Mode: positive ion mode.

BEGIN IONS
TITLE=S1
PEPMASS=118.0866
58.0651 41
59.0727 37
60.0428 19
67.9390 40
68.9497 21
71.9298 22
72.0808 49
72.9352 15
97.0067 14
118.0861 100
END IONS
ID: Ion formula probably C5H12NO2+. Eluted at 5.6 min.

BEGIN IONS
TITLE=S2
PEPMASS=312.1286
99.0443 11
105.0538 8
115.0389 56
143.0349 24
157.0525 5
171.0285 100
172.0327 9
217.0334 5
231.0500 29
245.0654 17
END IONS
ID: Ion formula probably C11H22NO9+. Confidence 0.58. Eluted at 5.6 min.
Structure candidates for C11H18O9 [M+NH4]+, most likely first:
COC(=O)C(OC)(OC)C1OC(=O)C(OC)(OC)C1O: 26%
none of these: 74%
Peak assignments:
99.0443: C5H7O2+
105.0538: C4H9O3+
115.0389: C5H7O3+
171.0285: C7H7O5+
217.0334: C8H9O7+
231.0500: C9H11O7+
245.0654: C10H13O7+

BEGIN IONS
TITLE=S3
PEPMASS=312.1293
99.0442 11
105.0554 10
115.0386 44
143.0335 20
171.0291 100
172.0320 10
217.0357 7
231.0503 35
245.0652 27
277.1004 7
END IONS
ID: Ion formula probably C11H22NO9+. Confidence 0.58. Eluted at 5.6 min.
Structure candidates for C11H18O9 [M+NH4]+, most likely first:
COC(=O)C(OC)(OC)C1OC(=O)C(OC)(OC)C1O: 26%
none of these: 74%
Peak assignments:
99.0442: C5H7O2+
105.0554: C4H9O3+
115.0386: C5H7O3+
143.0335: C6H7O4+
171.0291: C7H7O5+
231.0503: C9H11O7+
245.0652: C10H13O7+

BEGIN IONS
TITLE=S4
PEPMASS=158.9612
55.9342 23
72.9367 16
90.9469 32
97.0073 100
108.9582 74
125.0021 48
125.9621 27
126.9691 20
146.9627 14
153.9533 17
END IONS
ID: Reads as inorganic or metal-containing ion. Confidence 0.80. Eluted at 5.6 min.

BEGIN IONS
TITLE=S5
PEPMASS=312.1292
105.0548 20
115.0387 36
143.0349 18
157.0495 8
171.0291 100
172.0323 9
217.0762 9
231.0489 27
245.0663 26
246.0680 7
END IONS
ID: Ion formula probably C11H22NO9+. Confidence 0.58. Eluted at 5.6 min.
Structure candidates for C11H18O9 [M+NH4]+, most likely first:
COC(=O)C(OC)(OC)C1OC(=O)C(OC)(OC)C1O: 26%
none of these: 74%
Peak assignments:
105.0548: C4H9O3+
115.0387: C5H7O3+
157.0495: C7H9O4+
171.0291: C7H7O5+
231.0489: C9H11O7+
245.0663: C10H13O7+

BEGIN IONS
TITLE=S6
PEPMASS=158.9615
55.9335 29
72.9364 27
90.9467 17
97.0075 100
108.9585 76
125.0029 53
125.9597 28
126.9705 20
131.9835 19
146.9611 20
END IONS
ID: Reads as inorganic or metal-containing ion. Confidence 0.80. Eluted at 5.7 min.

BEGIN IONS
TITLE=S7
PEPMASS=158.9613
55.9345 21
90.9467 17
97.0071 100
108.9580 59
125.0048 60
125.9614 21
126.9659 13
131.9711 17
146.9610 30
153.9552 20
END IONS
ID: Reads as inorganic or metal-containing ion. Confidence 0.80. Eluted at 5.7 min.

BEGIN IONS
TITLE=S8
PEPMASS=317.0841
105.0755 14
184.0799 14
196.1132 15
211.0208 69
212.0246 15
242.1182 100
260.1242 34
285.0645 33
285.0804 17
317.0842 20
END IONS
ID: No confident formula. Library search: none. Eluted at 5.7 min.

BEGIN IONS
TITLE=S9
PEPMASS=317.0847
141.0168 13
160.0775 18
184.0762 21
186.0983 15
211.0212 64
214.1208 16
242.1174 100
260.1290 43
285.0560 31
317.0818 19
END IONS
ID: No confident formula. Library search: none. Eluted at 5.7 min.

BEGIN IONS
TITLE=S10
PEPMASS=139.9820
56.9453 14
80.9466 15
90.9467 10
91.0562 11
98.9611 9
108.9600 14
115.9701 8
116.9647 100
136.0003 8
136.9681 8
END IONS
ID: Reads as inorganic or metal-containing ion. Confidence 0.65. Eluted at 5.8 min.

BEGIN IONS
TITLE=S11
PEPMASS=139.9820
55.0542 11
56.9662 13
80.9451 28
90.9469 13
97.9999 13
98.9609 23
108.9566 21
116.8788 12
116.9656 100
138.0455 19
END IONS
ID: Reads as inorganic or metal-containing ion. Confidence 0.65. Eluted at 5.8 min.

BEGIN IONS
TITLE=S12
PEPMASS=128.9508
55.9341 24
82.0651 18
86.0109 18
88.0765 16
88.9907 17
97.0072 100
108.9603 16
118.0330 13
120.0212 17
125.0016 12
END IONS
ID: No confident formula. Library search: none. Eluted at 5.8 min.

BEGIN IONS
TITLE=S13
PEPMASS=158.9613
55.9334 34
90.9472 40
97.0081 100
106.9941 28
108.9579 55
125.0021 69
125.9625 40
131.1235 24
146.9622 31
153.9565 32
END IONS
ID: Reads as inorganic or metal-containing ion. Confidence 0.80. Eluted at 5.9 min.

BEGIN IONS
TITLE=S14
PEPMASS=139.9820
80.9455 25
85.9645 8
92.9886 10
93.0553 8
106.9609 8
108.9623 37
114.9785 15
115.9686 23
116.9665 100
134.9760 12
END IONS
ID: Reads as inorganic or metal-containing ion. Confidence 0.65. Eluted at 5.9 min.

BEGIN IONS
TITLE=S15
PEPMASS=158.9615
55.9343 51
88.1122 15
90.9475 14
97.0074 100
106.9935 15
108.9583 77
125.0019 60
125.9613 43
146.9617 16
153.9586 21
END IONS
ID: Reads as inorganic or metal-containing ion. Confidence 0.80. Eluted at 5.9 min.

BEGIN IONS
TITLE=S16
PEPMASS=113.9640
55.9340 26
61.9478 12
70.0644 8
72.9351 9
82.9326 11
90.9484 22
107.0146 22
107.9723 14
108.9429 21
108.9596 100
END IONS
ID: Reads as inorganic or metal-containing ion. Confidence 0.65. Eluted at 5.9 min.

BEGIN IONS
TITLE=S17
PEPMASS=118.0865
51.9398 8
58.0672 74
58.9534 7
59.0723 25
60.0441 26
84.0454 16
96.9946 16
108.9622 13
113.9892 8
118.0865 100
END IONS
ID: Ion formula probably C5H12NO2+. Eluted at 6.0 min.

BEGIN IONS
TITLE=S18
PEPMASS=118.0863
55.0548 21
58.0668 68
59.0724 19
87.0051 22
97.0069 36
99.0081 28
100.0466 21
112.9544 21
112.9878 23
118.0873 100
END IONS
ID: Ion formula probably C5H12NO2+. Some main peaks are unassigned, so the spectrum may be mixed. Eluted at 6.0 min.

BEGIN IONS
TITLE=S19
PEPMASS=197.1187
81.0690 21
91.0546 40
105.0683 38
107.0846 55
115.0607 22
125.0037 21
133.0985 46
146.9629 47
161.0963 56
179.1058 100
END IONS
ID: Fragments with one fitting formula: 91.0546 C7H7+. Possible markers: 91.0546 (benzyl or tropylium). No confident formula. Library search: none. Eluted at 6.0 min.

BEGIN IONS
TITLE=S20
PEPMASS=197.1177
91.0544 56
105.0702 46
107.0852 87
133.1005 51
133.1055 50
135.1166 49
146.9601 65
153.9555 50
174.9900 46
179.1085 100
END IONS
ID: Ion formula probably C11H17O3+. Some main peaks are unassigned, so the spectrum may be mixed. Eluted at 6.0 min.

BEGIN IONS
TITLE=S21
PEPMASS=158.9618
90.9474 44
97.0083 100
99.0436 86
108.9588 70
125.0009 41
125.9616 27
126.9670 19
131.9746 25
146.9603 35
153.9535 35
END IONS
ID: Likely iron adduct ion: FeC3H5NO3+. Confidence 0.96. Eluted at 6.0 min.

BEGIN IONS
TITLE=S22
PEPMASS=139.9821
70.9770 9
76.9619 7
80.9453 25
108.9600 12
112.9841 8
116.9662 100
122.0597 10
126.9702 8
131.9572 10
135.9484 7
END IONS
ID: Reads as inorganic or metal-containing ion. Confidence 0.65. Eluted at 6.0 min.

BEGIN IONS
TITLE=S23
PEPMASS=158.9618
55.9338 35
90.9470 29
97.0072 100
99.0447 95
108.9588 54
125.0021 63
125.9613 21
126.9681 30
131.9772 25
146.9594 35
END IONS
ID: Likely iron adduct ion: FeC3H5NO3+. Confidence 0.96. Eluted at 6.1 min.

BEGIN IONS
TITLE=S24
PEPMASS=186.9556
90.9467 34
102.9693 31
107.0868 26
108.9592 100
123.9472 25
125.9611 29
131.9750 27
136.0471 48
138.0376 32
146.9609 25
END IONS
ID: Reads as inorganic or metal-containing ion. A better scan would help confirm this. Confidence 0.71. Eluted at 6.1 min.

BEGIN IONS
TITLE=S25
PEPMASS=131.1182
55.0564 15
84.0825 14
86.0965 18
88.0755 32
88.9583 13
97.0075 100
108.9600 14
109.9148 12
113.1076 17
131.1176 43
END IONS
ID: Ion formula probably C6H15N2O+. A better scan would help confirm this. Some main peaks are unassigned, so the spectrum may be mixed. Eluted at 6.1 min.

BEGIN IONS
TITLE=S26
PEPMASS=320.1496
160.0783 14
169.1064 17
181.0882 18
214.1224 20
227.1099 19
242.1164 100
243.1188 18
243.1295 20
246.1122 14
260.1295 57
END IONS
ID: Ion formula probably C17H22NO5+. Confidence 0.56. Eluted at 6.1 min.
Peak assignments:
181.0882: C13H11N+•
214.1224: C14H16NO+
242.1164: C15H16NO2+
246.1122: C14H16NO3+
260.1295: C15H18NO3+

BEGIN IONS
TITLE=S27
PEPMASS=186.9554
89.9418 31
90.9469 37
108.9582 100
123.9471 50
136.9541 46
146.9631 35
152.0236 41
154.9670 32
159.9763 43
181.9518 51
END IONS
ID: Reads as inorganic or metal-containing ion. Confidence 0.65. Eluted at 6.2 min.

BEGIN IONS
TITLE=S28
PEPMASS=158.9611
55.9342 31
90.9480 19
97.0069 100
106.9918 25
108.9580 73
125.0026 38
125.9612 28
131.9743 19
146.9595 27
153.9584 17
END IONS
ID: Reads as inorganic or metal-containing ion. Confidence 0.80. Eluted at 6.2 min.

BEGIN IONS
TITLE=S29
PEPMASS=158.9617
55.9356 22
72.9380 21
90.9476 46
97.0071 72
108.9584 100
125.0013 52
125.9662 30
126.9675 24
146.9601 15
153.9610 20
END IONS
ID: Reads as inorganic or metal-containing ion. Confidence 0.80. Eluted at 6.2 min.

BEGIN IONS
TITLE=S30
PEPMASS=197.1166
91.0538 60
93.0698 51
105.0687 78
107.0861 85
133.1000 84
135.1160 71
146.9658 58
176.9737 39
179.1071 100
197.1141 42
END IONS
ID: Composition C11H17O3+; not identified further. A better scan would help confirm this. Eluted at 6.3 min.

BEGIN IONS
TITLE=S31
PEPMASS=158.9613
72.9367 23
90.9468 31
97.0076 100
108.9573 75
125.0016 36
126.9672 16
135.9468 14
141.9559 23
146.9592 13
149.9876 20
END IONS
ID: Reads as inorganic or metal-containing ion. Confidence 0.80. Eluted at 6.3 min.

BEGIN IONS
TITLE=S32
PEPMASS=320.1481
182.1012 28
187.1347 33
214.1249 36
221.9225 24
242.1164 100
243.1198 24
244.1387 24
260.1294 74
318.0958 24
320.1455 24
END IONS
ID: Ion formula probably C17H22NO5+. Eluted at 6.3 min.

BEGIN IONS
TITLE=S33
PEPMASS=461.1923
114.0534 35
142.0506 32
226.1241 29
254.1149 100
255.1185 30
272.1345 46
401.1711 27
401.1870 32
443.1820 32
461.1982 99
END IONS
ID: Mass differences fit H2O to 443.1820, C2H4O2 to 401.1711. Fragments with one fitting formula: 142.0506 C6H8NO3+. No confident formula. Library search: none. Eluted at 6.3 min.

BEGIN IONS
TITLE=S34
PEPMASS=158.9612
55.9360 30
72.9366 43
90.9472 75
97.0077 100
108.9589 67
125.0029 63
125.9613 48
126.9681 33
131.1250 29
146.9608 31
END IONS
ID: Reads as inorganic or metal-containing ion. Confidence 0.80. Eluted at 6.3 min.

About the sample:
Organism: Dictyotales
Acquired on: UHPLC-ESI-MS qTof
Preparation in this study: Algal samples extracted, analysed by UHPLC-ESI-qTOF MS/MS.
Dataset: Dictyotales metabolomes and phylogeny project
